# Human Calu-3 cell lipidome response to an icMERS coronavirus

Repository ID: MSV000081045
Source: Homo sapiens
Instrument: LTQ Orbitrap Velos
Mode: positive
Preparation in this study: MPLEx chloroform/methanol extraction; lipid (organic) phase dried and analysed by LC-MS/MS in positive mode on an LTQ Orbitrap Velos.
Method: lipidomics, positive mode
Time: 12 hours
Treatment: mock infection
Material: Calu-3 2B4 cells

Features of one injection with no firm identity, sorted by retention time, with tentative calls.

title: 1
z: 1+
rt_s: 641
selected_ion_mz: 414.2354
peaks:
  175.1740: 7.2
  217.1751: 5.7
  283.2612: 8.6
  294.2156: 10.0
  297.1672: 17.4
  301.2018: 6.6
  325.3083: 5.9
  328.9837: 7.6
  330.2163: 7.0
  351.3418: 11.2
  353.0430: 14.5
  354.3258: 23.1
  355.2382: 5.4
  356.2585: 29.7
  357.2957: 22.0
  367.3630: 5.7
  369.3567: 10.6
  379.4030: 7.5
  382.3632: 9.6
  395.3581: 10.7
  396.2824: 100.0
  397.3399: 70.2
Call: The ion is C21H33N3NaO4+. This ion alone may not settle the call.

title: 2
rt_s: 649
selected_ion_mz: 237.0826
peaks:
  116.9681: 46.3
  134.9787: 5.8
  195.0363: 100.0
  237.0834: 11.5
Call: Likely calcium adduct ion: CaC8H21O3S+. Estimated probability 0.93.

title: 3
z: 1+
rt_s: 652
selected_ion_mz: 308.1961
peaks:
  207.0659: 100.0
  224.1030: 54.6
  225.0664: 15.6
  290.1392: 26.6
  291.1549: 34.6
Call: The ion is C16H26N3O3+. A better scan would help confirm this. Some main peaks are unassigned, so the spectrum may be mixed.

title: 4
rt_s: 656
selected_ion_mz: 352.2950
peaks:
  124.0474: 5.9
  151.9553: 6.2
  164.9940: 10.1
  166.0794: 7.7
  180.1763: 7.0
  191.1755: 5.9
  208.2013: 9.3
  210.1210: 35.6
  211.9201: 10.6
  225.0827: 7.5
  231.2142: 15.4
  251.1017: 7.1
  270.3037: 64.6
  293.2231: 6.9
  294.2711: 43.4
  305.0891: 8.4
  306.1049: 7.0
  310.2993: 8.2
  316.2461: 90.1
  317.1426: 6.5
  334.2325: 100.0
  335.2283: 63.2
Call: Tentative composition C20H38N3O2+. A better scan would help confirm this. Some main peaks are unassigned, so the spectrum may be mixed.

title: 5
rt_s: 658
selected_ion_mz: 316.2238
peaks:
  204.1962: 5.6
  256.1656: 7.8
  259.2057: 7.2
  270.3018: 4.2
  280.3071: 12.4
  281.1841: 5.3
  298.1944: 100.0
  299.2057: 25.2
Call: Tentative composition C18H31NNaO2+. This ion alone may not settle the call.

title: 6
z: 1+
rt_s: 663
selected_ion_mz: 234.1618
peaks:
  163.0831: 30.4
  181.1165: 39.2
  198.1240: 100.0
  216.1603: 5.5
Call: Tentative composition C12H25ClNO+. A better scan would help confirm this. Some main peaks are unassigned, so the spectrum may be mixed.

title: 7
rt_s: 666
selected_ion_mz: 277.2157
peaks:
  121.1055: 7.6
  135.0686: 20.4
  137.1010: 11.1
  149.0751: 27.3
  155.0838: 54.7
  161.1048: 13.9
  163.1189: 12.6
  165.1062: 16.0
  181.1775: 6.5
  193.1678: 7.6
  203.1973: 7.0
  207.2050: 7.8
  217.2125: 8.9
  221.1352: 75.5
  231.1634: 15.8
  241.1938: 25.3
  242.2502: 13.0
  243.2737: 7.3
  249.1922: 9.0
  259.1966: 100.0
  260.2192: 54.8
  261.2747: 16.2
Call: Tentative composition C18H29O2+. A better scan would help confirm this. Some main peaks are unassigned, so the spectrum may be mixed.

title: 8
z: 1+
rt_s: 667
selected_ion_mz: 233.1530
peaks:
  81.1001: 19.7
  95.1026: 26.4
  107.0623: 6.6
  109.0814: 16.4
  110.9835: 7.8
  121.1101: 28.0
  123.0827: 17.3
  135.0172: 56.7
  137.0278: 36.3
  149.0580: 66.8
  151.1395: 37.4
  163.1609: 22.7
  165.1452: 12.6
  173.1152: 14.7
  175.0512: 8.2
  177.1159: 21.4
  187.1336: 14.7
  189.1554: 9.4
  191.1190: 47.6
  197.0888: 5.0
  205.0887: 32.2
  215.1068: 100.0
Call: The ion is C15H21O2+. A better scan would help confirm this. Some main peaks are unassigned, so the spectrum may be mixed.
